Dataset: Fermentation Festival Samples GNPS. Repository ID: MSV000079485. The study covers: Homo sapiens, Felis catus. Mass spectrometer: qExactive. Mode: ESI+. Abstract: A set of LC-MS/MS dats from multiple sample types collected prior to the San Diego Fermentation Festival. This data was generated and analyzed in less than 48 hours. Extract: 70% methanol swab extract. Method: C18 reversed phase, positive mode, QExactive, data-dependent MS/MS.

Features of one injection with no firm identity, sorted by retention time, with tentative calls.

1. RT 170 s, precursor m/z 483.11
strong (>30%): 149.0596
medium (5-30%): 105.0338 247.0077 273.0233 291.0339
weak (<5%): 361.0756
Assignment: No annotation.

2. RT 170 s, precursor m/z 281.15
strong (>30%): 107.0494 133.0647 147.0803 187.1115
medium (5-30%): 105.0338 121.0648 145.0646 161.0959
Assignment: Small ions: 121.0648 C8H9O+, 107.0494 C7H7O+.

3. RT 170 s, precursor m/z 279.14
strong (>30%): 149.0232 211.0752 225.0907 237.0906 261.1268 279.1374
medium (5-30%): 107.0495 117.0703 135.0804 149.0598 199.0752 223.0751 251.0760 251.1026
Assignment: Reads as calcium adduct ion (CaC12H28O2Cl+). (p = 0.53)

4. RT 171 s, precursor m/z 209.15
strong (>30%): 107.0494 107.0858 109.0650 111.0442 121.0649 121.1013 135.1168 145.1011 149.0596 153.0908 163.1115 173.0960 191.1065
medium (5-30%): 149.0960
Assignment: Not annotated.

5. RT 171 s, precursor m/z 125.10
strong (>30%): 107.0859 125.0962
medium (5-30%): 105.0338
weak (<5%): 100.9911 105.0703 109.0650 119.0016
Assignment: No annotation.

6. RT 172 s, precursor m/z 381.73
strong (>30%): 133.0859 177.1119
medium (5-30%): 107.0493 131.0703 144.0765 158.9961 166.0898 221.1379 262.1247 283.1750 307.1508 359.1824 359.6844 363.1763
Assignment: Small ions: 144.0765 C5H10N3O2+, 133.0859 C6H13O3+, 131.0703 C6H11O3+, 107.0493 C7H7O+.

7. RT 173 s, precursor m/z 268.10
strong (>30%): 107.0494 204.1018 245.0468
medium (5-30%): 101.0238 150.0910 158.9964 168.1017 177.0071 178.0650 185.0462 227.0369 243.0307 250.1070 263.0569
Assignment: Reads as calcium adduct ion (CaC7H22N3O3S+). (p = 0.55)

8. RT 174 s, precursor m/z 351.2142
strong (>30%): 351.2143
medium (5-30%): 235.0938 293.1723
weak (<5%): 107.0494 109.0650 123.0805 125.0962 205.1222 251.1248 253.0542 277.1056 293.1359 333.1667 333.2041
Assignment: Small ions: 125.0962 C8H13O+, 123.0805 C8H11O+, 109.0650 C7H9O+, 107.0494 C7H7O+.

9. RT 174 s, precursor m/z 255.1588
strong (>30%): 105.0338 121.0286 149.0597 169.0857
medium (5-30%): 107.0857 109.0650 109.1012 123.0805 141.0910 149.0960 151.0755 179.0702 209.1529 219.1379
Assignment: Small ions: 151.0755 C9H11O2+, 149.0960 C10H13O+, 141.0910 C8H13O2+, 123.0805 C8H11O+, 109.1012 C8H13+, 109.0650 C7H9O+, 107.0857 C8H11+.

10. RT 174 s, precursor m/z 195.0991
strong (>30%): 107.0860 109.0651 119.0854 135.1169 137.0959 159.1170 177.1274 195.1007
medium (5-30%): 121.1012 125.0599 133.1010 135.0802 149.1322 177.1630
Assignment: Small ions: 125.0599 C7H9O2+.

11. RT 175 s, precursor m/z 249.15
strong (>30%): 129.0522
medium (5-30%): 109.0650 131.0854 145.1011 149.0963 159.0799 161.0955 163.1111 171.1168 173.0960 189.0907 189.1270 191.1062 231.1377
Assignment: Small ions: 171.1168 C13H15+, 149.0963 C10H13O+, 145.1011 C11H13+, 131.0854 C10H11+, 109.0650 C7H9O+.

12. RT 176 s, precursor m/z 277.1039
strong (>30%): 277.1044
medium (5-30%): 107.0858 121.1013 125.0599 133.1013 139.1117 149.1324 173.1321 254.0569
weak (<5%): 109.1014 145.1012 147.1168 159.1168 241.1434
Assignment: Small ions: 149.1324 C11H17+, 147.1168 C11H15+, 145.1012 C11H13+, 139.1117 C9H15O+, 133.1013 C10H13+, 125.0599 C7H9O2+, 109.1014 C8H13+, 107.0858 C8H11+.

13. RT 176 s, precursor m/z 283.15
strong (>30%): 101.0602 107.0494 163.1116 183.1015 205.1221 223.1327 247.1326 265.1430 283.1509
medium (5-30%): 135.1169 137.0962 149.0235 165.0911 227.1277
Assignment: Small ions: 101.0602 C5H9O2+.

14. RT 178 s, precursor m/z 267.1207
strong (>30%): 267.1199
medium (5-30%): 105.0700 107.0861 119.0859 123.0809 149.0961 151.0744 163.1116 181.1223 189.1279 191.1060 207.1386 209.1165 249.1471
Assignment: Small ions: 163.1116 C11H15O+, 123.0809 C8H11O+, 105.0700 C8H9+.

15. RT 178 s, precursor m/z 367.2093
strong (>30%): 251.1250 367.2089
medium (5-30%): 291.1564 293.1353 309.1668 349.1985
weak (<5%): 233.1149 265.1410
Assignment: No annotation.

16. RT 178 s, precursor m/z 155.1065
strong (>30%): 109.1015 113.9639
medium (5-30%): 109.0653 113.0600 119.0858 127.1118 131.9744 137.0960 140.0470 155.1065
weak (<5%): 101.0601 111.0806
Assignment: Small ions: 137.0960 C9H13O+, 127.1118 C8H15O+, 113.0600 C6H9O2+, 109.1015 C8H13+, 109.0653 C7H9O+.

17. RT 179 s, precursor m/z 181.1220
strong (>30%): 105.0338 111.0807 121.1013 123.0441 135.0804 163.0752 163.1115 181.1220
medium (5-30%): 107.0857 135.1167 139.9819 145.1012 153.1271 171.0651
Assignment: Small ions: 163.1115 C11H15O+, 153.1271 C10H17O+, 135.1167 C10H15+, 135.0804 C9H11O+, 123.0441 C7H7O2+, 111.0807 C7H11O+, 107.0857 C8H11+.

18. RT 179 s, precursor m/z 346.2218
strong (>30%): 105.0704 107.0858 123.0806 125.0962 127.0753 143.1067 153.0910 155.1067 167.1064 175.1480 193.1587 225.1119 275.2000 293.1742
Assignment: Small ions: 155.1067 C9H15O2+, 153.0910 C9H13O2+, 143.1067 C8H15O2+, 127.0753 C7H11O2+, 125.0962 C8H13O+, 123.0806 C8H11O+, 107.0858 C8H11+, 105.0704 C8H9+.

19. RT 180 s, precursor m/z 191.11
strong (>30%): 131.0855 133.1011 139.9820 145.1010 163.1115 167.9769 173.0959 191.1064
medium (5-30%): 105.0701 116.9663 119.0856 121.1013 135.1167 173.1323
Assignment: Unknown.

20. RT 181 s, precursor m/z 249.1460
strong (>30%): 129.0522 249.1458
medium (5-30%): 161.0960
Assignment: Unknown.

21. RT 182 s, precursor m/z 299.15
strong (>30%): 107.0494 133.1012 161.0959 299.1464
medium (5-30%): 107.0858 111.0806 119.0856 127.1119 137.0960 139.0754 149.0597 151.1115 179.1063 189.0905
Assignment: Small ions: 151.1115 C10H15O+, 137.0960 C9H13O+, 133.1012 C10H13+, 127.1119 C8H15O+, 119.0856 C9H11+, 111.0806 C7H11O+, 107.0858 C8H11+, 107.0494 C7H7O+.

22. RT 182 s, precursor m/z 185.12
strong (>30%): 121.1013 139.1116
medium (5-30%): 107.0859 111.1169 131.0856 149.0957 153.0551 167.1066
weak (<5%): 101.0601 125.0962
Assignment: Small ions: 131.0856 C10H11+.

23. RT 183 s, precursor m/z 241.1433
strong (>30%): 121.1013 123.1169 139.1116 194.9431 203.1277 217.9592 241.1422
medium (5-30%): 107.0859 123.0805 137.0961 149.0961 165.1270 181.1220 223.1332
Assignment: Small ions: 165.1270 C11H17O+, 149.0961 C10H13O+, 139.1116 C9H15O+, 137.0961 C9H13O+, 123.1169 C9H15+, 123.0805 C8H11O+, 107.0859 C8H11+.

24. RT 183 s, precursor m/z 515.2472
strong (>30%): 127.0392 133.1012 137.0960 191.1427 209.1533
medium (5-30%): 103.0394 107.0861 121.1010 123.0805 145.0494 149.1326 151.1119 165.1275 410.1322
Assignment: Small ions: 165.1275 C11H17O+, 151.1119 C10H15O+, 149.1326 C11H17+, 145.0494 C6H9O4+, 137.0960 C9H13O+, 133.1012 C10H13+, 127.0392 C6H7O3+, 103.0394 C4H7O3+.

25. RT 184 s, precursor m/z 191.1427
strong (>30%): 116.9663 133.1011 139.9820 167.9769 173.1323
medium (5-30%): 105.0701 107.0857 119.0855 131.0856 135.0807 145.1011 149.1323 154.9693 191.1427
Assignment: Small ions: 173.1323 C13H17+, 149.1323 C11H17+, 145.1011 C11H13+, 135.0807 C9H11O+, 133.1011 C10H13+, 131.0856 C10H11+, 119.0855 C9H11+, 105.0701 C8H9+.

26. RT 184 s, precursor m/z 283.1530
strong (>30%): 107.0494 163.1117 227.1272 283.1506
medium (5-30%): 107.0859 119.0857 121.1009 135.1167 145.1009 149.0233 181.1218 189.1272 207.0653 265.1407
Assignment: Small ions: 163.1117 C11H15O+, 145.1009 C11H13+, 135.1167 C10H15+, 119.0857 C9H11+, 107.0859 C8H11+, 107.0494 C7H7O+.

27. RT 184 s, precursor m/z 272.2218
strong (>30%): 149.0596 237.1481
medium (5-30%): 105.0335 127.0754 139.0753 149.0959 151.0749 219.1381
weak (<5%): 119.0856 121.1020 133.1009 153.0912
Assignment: Small ions: 127.0754 C7H11O2+.

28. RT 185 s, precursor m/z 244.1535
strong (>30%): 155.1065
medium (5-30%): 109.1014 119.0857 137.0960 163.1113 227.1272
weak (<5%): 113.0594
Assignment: Small ions: 155.1065 C9H15O2+, 137.0960 C9H13O+, 109.1014 C8H13+.

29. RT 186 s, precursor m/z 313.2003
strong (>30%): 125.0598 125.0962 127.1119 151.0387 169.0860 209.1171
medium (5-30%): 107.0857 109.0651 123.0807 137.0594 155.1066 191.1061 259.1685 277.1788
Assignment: Small ions: 169.0860 C9H13O3+, 155.1066 C9H15O2+, 127.1119 C8H15O+, 125.0962 C8H13O+, 125.0598 C7H9O2+, 123.0807 C8H11O+, 109.0651 C7H9O+, 107.0857 C8H11+.
